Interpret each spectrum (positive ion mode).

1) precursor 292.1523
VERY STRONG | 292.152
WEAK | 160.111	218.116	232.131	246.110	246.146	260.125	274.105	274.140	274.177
Tentative composition C16H22NO4+. This spectrum alone may not be enough to confirm it. Eluted at 3.0 min.

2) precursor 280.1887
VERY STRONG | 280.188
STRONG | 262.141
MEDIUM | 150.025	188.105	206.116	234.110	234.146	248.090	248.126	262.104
Tentative composition C16H26NO3+. Eluted at 3.0 min.

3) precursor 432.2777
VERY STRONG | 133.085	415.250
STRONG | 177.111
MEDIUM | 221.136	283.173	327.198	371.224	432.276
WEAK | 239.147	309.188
[M+NH4]+ of C18H38O10, probably Nonaethylene glycol, OCCOCCOCCOCCOCCOCCOCCOCCOCCO. Likely class: Organooxygen compounds. Eluted at 3.0 min.
Chance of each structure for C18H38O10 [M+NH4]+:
Nonaethylene glycol, OCCOCCOCCOCCOCCOCCOCCOCCOCCO 0.89
something else 0.11

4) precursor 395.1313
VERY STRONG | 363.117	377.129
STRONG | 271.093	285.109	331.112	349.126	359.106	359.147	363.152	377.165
Assigned ions: 349.126 C18H21O7+, 285.109 C17H17O4+, 271.093 C16H15O4+. C19H23O9+; most likely C19H22O9 as [M+H]+. No structure assigned. Eluted at 3.0 min.

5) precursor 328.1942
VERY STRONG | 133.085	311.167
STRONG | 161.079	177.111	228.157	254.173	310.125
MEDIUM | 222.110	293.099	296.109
Neutral losses: NH3 to 311.167. Fragments with one fitting formula: 133.085 C6H13O3+. Commonly read as 133.085 (polyethylene glycol unit), though other structures fit. Eluted at 3.0 min.

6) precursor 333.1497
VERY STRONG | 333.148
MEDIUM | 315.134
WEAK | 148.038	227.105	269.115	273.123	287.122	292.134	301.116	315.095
Ion formula C13H26NaO8+; adduct and structure open. This ion alone may not settle the call. Eluted at 3.0 min.

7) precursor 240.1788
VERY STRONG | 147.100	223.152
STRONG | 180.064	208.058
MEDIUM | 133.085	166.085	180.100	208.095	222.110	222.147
Fragments: 223.152 C10H23O5+, 147.100 C7H15O3+. Tentatively Tetraglyme, COCCOCCOCCOCCOC or a related isomer (C10H22O5, [M+NH4]+). Eluted at 3.0 min.
Chance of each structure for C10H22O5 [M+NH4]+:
Tetraglyme, COCCOCCOCCOCCOC 0.13
something else 0.87

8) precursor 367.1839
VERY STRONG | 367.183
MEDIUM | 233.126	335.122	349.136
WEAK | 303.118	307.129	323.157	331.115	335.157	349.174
Neutral losses: H2O to 349.174, CH4O to 335.157. Eluted at 3.1 min.

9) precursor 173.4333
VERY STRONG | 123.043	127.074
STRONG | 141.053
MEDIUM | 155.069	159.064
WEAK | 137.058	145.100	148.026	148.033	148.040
Unassigned. Eluted at 3.1 min.

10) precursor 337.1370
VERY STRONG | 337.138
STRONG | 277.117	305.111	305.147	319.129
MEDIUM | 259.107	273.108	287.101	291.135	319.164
Tentative composition C16H21N2O6+. Eluted at 3.1 min.

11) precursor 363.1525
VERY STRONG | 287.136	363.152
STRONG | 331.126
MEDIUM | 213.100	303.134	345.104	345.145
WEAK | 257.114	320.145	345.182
Peaks explained: 331.126 C17H19N2O5+, 287.136 C16H19N2O3+. C18H23N2O6+; most likely C18H22N2O6 as [M+H]+. No structure assigned. Eluted at 3.1 min.

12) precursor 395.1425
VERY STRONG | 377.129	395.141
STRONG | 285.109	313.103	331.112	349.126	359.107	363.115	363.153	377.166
Neutral losses: CH4O to 363.115. Eluted at 3.1 min.

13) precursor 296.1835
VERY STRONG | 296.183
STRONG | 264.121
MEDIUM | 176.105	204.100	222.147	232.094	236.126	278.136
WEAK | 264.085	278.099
Unknown. Eluted at 3.1 min.

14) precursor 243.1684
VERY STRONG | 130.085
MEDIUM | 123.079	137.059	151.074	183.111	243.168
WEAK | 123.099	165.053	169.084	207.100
Tentative composition C12H23N2O3+. Eluted at 3.1 min.

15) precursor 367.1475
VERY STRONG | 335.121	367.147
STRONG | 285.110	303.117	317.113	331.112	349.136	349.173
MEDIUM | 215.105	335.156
Tentative composition C17H23N2O7+. This spectrum alone may not be enough to confirm it. Eluted at 3.1 min.

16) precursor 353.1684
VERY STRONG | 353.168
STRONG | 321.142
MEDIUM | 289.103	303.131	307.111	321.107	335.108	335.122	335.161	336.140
Tentative composition C17H25N2O6+. This scan alone may not settle the call. Eluted at 3.1 min.

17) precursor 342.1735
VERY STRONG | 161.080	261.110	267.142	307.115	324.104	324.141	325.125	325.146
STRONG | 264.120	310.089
Neutral losses: NH3 to 325.146, C2H5NO2 to 267.142. Fragments with one fitting formula: 161.080 C7H13O4+. Eluted at 3.1 min.

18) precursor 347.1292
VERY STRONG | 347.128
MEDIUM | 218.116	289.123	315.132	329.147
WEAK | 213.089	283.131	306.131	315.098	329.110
Reads as calcium adduct ion (CaC13H27N2O4S+). Eluted at 3.2 min.

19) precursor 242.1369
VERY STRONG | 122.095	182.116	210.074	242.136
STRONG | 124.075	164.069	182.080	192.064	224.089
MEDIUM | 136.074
C12H20NO4+; most likely C12H19NO4 as [M+H]+. No structure assigned. Eluted at 3.2 min.

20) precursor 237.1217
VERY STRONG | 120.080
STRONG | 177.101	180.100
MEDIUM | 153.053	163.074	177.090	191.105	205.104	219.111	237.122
Peaks explained: 180.100 C10H14NO2+, 177.101 C10H13N2O+, 177.090 C11H13O2+, 120.080 C8H10N+. Tentatively methyl (2S)-2-[(2-aminoacetyl)amino]-3-phenylpropanoate, COC(=O)C(Cc1ccccc1)NC(=O)CN or a related isomer (C12H16N2O3, [M+H]+). Likely class: Carboxylic acids and derivatives. Eluted at 3.2 min.
Chance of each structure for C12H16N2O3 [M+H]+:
methyl (2S)-2-[(2-aminoacetyl)amino]-3-phenylpropanoate, COC(=O)C(Cc1ccccc1)NC(=O)CN 0.52
something else 0.48

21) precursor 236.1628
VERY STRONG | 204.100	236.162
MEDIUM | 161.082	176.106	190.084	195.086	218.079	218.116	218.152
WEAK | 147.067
Tentative composition C14H22NO2+. Eluted at 3.2 min.

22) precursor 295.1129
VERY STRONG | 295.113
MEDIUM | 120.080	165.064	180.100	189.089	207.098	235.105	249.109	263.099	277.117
No confident match or formula. Eluted at 3.3 min.

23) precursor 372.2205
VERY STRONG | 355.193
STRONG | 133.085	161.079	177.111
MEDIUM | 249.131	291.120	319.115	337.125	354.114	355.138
Ranked ion formulas (unconfirmed): C15H34NO9+, score 0.83. The first would be C15H30O9 as [M+NH4]+. Neutral losses: NH3 to 355.193. Fragments with one fitting formula: 161.079 C7H13O4+, 133.085 C6H13O3+. Commonly read as 133.085 (polyethylene glycol unit), though other structures fit. Eluted at 3.3 min.

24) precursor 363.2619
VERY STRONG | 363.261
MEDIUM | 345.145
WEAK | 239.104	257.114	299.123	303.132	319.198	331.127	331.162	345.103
Unknown. Eluted at 3.3 min.

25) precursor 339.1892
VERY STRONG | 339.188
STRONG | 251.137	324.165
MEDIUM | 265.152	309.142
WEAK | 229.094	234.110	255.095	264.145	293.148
Tentative composition C17H27N2O5+. Eluted at 3.3 min.

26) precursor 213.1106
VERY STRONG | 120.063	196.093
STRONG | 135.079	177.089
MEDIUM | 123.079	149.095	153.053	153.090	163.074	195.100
Neutral losses: H2O to 195.100, 2 H2O to 177.089, C2H4O2 to 153.090, CH2O2 + H2O to 149.095. Fragments with one fitting formula: 153.090 C9H13O2+, 149.095 C10H13O+, 135.079 C9H11O+. Eluted at 3.3 min.

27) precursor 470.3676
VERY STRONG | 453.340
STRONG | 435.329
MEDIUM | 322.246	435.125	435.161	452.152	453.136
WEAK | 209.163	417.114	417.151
Neutral losses: NH3 to 453.340, H2O + NH3 to 435.329. Eluted at 3.4 min.

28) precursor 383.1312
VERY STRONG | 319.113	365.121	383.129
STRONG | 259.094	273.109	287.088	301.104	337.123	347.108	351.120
Ion formula C18H23O9+; adduct and structure open. Eluted at 3.4 min.

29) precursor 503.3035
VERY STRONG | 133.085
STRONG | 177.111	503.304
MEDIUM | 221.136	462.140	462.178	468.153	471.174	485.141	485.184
[M+H]+ of C22H46O12, probably undecaethylene glycol, OCCOCCOCCOCCOCCOCCOCCOCCOCCOCCOCCO. Likely class: Organooxygen compounds. Eluted at 3.4 min.
Chance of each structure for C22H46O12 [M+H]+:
undecaethylene glycol, OCCOCCOCCOCCOCCOCCOCCOCCOCCOCCOCCO 0.83
something else 0.17

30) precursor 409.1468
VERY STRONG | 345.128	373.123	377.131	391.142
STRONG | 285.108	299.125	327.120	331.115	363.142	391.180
Neutral losses: CH2O2 to 363.142. Eluted at 3.4 min.

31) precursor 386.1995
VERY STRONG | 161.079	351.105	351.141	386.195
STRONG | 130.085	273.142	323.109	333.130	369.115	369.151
Fragments with one fitting formula: 161.079 C7H13O4+, 130.085 C6H12NO2+. Eluted at 3.4 min.

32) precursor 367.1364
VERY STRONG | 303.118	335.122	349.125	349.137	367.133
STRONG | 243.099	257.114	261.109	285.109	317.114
C18H23O8+; most likely C18H22O8 as [M+H]+. No structure assigned. Eluted at 3.4 min.

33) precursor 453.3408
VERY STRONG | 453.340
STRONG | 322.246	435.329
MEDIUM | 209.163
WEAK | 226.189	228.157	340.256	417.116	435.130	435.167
C24H45N4O4+; most likely C24H44N4O4 as [M+H]+. No structure assigned. Eluted at 3.4 min.
Chance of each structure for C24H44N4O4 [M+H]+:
O=C1CCCCCNC(=O)CCCCCNC(=O)CCCCCNC(=O)CCCCCN1 0.34
CC1CCCC(=O)NCCCCCC(=O)NCCCCCC(=O)NCCCCCC(=O)N1 (in silico) 0.05
something else 0.61

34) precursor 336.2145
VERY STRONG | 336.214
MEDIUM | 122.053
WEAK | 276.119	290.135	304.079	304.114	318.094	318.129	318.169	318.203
Tentative composition C19H30NO4+. This scan alone may not settle the call. Eluted at 3.4 min.

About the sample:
Instrument: Orbitrap Fusion
Preparation in this study: Positive mode LC-MS/MS on an Orbitrap Fusion; MS2 acquisition.
Method: positive mode, MS2, Orbitrap Fusion
Project: DOM Interlab-LCMS 2021 - lab20
